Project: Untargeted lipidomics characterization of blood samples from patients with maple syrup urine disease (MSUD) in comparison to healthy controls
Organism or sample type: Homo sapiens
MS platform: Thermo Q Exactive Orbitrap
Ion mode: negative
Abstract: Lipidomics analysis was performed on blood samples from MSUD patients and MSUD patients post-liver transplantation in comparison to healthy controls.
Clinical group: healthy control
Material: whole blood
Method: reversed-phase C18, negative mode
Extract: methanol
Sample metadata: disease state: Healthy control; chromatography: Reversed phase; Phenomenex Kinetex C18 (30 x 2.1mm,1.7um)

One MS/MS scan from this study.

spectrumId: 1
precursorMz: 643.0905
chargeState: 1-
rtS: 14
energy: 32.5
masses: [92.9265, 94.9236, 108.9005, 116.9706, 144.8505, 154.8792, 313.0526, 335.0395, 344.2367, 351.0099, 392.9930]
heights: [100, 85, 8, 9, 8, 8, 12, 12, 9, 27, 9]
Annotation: Reads as inorganic or metal-containing ion.
